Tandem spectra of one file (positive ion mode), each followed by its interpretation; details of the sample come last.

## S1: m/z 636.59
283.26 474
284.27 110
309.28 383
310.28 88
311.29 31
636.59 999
Ion formula probably C40H78NO4+. Eluted at 8.4 min.

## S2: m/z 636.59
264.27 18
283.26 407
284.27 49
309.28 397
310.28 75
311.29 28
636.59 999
Ion formula probably C40H78NO4+. Eluted at 8.5 min.

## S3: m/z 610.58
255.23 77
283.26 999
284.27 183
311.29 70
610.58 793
Ion formula probably C38H76NO4+. Another ion of the same compound would help confirm this. (p = 0.89). Eluted at 8.5 min.

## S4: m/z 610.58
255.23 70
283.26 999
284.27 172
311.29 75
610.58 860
Ion formula probably C38H76NO4+. Another ion of the same compound would help confirm this. (p = 0.85). Eluted at 8.5 min.

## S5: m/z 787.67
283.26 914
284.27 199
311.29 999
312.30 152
Tentatively CCCCCCCCCCCCCCCCCC(=O)OCCOCCOCCOCCOCCOCCOC(=O)CCCCCCCCCCCCCCC or a related isomer (C46H90O9, [M+H]+). This scan alone may not settle the call. (p = 0.55). Eluted at 8.5 min.
Ranked candidates for C46H90O9 [M+H]+: CCCCCCCCCCCCCCCCCC(=O)OCCOCCOCCOCCOCCOCCOC(=O)CCCCCCCCCCCCCCC: 55%; something else: 45%

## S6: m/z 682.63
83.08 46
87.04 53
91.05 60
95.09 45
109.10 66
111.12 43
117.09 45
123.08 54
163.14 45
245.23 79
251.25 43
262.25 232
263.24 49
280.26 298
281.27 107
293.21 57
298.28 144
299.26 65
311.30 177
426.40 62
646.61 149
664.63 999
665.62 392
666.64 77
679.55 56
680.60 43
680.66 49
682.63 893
C42H84NO5+; most likely C42H83NO5 as [M+H]+. No structure assigned. This scan alone may not settle the call. (p = 0.76). Eluted at 8.5 min.

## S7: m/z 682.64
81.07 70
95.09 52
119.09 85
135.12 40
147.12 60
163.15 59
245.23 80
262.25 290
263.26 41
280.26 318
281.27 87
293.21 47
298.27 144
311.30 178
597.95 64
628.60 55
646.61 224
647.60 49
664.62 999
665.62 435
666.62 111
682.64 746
C42H84NO5+; most likely C42H83NO5 as [M+H]+. No structure assigned. This scan alone may not settle the call. (p = 0.81). Eluted at 8.5 min.

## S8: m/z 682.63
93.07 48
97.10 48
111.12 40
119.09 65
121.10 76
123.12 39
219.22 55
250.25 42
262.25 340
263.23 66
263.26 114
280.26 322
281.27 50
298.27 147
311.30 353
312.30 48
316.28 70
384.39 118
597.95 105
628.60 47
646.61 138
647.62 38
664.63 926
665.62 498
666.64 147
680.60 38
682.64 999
C42H84NO5+; most likely C42H83NO5 as [M+H]+. No structure assigned. This scan alone may not settle the call. (p = 0.71). Eluted at 8.6 min.

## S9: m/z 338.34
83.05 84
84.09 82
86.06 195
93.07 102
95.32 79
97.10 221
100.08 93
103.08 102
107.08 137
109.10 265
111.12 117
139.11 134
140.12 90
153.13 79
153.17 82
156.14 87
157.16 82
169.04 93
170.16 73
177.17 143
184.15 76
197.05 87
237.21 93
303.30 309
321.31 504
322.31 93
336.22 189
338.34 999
Ion formula probably C22H44NO+. This scan alone may not settle the call. Eluted at 8.6 min.

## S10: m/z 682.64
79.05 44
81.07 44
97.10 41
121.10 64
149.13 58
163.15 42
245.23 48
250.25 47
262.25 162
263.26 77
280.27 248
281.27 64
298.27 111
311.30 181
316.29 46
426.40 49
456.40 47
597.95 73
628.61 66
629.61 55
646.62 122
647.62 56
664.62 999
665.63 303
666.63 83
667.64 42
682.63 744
Ion formula probably C42H84NO5+. This scan alone may not settle the call. (p = 0.76). Eluted at 8.6 min.

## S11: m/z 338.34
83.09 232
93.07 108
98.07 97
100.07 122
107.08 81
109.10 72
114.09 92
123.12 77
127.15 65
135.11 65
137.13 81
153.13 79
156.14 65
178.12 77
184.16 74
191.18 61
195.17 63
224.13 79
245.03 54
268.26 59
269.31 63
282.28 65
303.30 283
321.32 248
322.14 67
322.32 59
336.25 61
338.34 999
Composition C22H44NO+; not identified further. This scan alone may not settle the call. Eluted at 8.6 min.

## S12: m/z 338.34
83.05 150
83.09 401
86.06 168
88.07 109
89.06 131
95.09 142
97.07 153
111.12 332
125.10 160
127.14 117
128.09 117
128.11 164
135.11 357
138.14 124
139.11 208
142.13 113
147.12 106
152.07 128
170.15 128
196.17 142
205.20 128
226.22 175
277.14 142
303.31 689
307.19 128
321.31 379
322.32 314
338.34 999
Composition C22H44NO+; not identified further. This scan alone may not settle the call. Eluted at 8.6 min.

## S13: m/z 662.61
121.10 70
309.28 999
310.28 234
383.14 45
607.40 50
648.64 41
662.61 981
Tentatively the lipid Cer 40:0;O3 (C40H81NO4, [M+Na]+). Another ion of the same compound would help confirm this. (p = 0.65). Eluted at 8.6 min.

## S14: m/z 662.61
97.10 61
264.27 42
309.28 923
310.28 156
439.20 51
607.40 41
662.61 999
Likely the lipid Cer 40:0;O3 (C40H81NO4, [M+Na]+). Another ion of the same compound would help confirm this. (p = 0.70). Eluted at 8.7 min.

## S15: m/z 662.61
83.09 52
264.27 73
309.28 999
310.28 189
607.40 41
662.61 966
Tentatively the lipid Cer 40:0;O3 (C40H81NO4, [M+Na]+). Another ion of the same compound would help confirm this. (p = 0.68). Eluted at 8.7 min.

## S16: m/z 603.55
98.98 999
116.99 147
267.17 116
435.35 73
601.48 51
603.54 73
C36H76O4P+; most likely C36H75O4P as [M+H]+. No structure assigned. Likely class: Organic phosphoric acids and derivatives. This scan alone may not settle the call. (p = 0.88). Eluted at 8.8 min.
Ranked candidates for C36H75O4P [M+H]+: tridodecyl phosphate, CCCCCCCCCCCCOP(=O)(OCCCCCCCCCCCC)OCCCCCCCCCCCC: 30%; tris(2-butyloctyl) phosphate, CCCCCCC(CCCC)COP(=O)(OCC(CCCC)CCCCCC)OCC(CCCC)CCCCCC: 5%; tris(10-methylundecyl) phosphate, CC(C)CCCCCCCCCOP(=O)(OCCCCCCCCCC(C)C)OCCCCCCCCCC(C)C: 5%; tris(2,6,8-trimethylnonyl) phosphate, CC(C)CC(C)CCCC(C)COP(=O)(OCC(C)CCCC(C)CC(C)C)OCC(C)CCCC(C)CC(C)C: 4%; something else: 56%

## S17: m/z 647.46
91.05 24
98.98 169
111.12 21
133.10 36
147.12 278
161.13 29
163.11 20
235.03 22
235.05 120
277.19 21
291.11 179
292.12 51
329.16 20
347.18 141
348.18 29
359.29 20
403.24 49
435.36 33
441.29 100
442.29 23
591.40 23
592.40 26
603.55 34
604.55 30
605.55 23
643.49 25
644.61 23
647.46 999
Ion formula probably C42H64O3P+. This scan alone may not settle the call. (p = 0.74). Eluted at 9.1 min.
Ranked candidates for C42H63O3P [M+H]+: Irgafos 168, CC(C)(C)c1ccc(OP(Oc2ccc(C(C)(C)C)cc2C(C)(C)C)Oc2ccc(C(C)(C)C)cc2C(C)(C)C)c(C(C)(C)C)c1: 27%; tris(2,6-ditert-butylphenyl) phosphite, CC(C)(C)c1cccc(C(C)(C)C)c1OP(Oc1c(C(C)(C)C)cccc1C(C)(C)C)Oc1c(C(C)(C)C)cccc1C(C)(C)C: 5%; something else: 68%

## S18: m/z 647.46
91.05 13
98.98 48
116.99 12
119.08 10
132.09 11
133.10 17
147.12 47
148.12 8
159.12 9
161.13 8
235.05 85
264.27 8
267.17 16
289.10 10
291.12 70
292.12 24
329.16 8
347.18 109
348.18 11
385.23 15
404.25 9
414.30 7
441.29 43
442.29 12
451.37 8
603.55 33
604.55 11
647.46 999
Ion formula probably C42H64O3P+. This scan alone may not settle the call. (p = 0.71). Eluted at 9.1 min.
Ranked candidates for C42H63O3P [M+H]+: Irgafos 168, CC(C)(C)c1ccc(OP(Oc2ccc(C(C)(C)C)cc2C(C)(C)C)Oc2ccc(C(C)(C)C)cc2C(C)(C)C)c(C(C)(C)C)c1: 27%; tris(2,6-ditert-butylphenyl) phosphite, CC(C)(C)c1cccc(C(C)(C)C)c1OP(Oc1c(C(C)(C)C)cccc1C(C)(C)C)Oc1c(C(C)(C)C)cccc1C(C)(C)C: 5%; something else: 68%

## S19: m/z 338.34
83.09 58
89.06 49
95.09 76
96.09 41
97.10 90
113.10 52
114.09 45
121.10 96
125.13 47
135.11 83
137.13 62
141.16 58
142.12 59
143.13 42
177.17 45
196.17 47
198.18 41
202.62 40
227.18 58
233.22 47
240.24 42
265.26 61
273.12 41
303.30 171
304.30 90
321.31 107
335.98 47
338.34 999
Ion formula probably C22H44NO+. This scan alone may not settle the call. Eluted at 9.1 min.

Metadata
Acquired on: maXis
This injection: method: RP C18 LC-MS/MS positive, maXis qTOF; run type: blank
Project: AMG 500 antibiotics 09222016
